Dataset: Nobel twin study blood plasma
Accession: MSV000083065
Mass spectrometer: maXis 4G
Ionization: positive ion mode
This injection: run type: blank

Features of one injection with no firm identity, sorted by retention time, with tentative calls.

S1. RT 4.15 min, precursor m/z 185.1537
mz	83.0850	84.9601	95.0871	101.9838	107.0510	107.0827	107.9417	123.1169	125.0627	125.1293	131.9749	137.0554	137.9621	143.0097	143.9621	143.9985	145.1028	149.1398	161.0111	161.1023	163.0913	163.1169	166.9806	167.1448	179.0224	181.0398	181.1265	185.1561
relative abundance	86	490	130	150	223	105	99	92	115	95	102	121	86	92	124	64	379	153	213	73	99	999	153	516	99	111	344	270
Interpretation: Fragments: 123.1169 C9H15+, 83.0850 C6H11+. Ion C11H21O2+, likely [M+H]+ of C11H20O2; structure open. Some main peaks are unassigned, so the spectrum may be mixed.

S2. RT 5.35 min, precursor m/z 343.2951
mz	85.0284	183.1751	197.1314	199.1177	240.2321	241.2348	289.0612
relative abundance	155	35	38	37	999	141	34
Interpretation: Composition C19H39N2O3+; not identified further. This scan alone may not settle the call.

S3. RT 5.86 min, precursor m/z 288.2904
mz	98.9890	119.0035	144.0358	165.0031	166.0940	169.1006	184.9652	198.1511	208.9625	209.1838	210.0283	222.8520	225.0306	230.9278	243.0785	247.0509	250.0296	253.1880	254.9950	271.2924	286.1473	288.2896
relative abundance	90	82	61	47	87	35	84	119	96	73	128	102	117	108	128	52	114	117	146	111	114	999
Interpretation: Best ion formula, uncertain: C17H38NO2+. This scan alone may not settle the call. Some main peaks are unassigned, so the spectrum may be mixed.

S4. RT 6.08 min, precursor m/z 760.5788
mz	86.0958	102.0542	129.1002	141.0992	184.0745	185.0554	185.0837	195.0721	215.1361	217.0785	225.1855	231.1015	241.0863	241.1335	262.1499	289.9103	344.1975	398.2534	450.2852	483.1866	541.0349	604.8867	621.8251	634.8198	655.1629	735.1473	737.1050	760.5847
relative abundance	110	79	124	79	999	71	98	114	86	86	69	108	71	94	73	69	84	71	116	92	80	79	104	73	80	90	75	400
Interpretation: Low-mass fragments fit 102.0542 C4H8NO2+, 86.0958 C5H12N+.

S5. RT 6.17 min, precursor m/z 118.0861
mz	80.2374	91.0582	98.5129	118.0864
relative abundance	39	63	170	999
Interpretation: Best ion formula, uncertain: C5H12NO2+. This scan alone may not settle the call.

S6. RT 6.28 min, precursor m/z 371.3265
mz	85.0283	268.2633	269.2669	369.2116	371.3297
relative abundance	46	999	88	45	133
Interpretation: Best ion formula, uncertain: C21H43N2O3+. This scan alone may not settle the call.

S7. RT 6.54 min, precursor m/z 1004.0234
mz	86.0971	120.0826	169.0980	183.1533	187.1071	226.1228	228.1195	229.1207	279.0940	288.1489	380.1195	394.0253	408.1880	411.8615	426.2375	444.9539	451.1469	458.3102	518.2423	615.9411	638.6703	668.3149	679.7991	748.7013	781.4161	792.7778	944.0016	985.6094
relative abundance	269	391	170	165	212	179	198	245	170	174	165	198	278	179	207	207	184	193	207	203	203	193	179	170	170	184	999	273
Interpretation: Losses from the precursor: C2H4O2 to 944.0016.

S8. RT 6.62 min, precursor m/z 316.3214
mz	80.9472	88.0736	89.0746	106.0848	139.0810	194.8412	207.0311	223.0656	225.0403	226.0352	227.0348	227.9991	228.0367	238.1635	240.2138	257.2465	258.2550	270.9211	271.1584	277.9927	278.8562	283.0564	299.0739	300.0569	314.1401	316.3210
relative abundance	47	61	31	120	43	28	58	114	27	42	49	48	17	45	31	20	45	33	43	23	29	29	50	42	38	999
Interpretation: Best ion formula, uncertain: C19H42NO2+.

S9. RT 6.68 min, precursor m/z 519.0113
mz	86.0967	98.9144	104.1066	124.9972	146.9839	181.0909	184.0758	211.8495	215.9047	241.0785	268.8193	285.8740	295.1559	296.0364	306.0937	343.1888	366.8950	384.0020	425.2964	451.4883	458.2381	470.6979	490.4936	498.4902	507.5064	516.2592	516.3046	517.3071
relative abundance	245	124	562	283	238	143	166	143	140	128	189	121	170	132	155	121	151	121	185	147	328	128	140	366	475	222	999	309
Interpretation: Low-mass fragments fit 104.1066 C5H14NO+, 86.0967 C5H12N+.

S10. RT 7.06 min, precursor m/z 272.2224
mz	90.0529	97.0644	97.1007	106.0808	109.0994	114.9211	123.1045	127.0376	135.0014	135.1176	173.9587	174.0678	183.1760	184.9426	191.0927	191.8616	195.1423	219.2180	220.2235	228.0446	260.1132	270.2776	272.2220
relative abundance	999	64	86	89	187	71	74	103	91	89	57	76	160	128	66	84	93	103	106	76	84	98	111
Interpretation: Main product ions: 97.1007 C7H13+, 97.0644 C6H9O+. Composition C15H30NO3+; not identified further. Some main peaks are unassigned, so the spectrum may be mixed.

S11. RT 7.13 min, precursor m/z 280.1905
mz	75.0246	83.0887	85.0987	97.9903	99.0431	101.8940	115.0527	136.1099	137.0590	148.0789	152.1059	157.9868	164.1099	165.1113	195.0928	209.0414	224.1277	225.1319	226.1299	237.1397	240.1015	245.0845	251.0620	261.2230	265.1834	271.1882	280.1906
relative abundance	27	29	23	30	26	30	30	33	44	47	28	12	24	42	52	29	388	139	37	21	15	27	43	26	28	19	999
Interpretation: Main product ions: 224.1277 C12H18NO3+, 137.0590 C8H9O2+. Ion C16H26NO3+, likely [M+H]+ of C16H25NO3; structure open.
Chance of each structure for C16H25NO3 [M+H]+: Axomadol, COc1cccc(C2(O)CC(O)CCC2CN(C)C)c1: 14% | not listed: 86%

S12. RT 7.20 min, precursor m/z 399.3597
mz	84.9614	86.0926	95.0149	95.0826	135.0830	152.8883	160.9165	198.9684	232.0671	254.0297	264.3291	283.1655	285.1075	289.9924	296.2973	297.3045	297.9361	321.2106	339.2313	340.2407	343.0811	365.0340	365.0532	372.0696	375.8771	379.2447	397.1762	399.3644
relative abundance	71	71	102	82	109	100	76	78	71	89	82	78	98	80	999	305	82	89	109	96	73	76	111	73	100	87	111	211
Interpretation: Best ion formula, uncertain: C23H47N2O3+. This scan alone may not settle the call.

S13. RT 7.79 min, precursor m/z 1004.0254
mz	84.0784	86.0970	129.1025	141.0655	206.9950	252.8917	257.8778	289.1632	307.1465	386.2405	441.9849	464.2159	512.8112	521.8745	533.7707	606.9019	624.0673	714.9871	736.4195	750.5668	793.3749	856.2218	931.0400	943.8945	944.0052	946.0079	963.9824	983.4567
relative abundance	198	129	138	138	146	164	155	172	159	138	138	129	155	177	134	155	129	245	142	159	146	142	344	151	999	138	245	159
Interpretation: Losses from the precursor: C2H4O2 to 944.0052. Low-mass fragments fit 141.0655 C6H9N2O2+, 129.1025 C6H13N2O+, 86.0970 C5H12N+.

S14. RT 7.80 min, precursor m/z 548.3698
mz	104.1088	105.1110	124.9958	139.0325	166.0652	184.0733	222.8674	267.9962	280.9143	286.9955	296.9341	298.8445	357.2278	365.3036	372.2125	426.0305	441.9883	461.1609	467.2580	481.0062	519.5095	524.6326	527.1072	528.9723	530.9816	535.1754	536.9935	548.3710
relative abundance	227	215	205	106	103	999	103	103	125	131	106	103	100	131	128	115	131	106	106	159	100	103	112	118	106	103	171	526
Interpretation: Assigned ions: 372.2125 C15H35NO7P+, 365.3036 C23H41O3+, 184.0733 C5H15NO4P+, 166.0652 C12H8N+. Best ion formula, uncertain: C28H55NO7P+.

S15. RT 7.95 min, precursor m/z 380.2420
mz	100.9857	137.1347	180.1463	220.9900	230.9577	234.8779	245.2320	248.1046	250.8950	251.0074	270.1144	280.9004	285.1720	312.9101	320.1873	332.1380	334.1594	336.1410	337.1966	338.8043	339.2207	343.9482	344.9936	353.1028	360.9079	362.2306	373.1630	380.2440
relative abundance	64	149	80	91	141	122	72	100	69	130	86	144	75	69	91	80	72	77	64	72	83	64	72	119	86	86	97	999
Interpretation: Best ion formula, uncertain: C21H34NO5+. This scan alone may not settle the call.

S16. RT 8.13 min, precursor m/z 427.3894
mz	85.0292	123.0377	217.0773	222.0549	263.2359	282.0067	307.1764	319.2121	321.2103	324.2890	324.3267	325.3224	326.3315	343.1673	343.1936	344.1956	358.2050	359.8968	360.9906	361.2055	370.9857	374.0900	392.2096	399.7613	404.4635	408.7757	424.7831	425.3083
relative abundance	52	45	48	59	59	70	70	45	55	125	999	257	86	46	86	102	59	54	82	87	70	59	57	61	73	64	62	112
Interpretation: Ion C25H51N2O3+, likely [M+H]+ of C25H50N2O3; structure open.
Chance of each structure for C25H50N2O3 [M+H]+: carboxymethyl-dimethyl-[3-(octadecanoylamino)propyl]azanium, CCCCCCCCCCCCCCCCCC(=O)NCCC[N+](C)(C)CC(=O)[O-]: 31% | CC(C)CCCCCCCCCCCCCCC(=O)NCCC[N+](C)(C)CC(=O)[O-]: 7% | not listed: 62%

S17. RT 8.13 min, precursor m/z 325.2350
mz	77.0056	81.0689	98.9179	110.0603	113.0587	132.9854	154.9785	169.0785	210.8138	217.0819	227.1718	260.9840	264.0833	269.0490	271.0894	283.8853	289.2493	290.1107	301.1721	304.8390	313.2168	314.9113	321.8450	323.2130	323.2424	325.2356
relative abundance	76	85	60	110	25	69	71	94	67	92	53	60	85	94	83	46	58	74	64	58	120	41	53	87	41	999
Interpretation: Composition C17H34NaO4+; not identified further. This ion alone may not settle the call.

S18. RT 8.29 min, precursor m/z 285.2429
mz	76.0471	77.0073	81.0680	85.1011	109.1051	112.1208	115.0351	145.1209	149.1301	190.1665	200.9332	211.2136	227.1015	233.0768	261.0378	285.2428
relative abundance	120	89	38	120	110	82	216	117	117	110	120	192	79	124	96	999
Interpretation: Best ion formula, uncertain: C17H33O3+. This scan alone may not settle the call.

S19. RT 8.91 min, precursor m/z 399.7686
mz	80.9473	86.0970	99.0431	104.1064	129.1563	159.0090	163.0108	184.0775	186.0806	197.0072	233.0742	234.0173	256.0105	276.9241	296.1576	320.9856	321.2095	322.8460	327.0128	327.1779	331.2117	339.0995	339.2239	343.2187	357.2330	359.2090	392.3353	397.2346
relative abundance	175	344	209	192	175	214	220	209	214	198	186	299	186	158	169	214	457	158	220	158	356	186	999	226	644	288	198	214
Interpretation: Low-mass fragments fit 104.1064 C5H14NO+, 86.0970 C5H12N+.
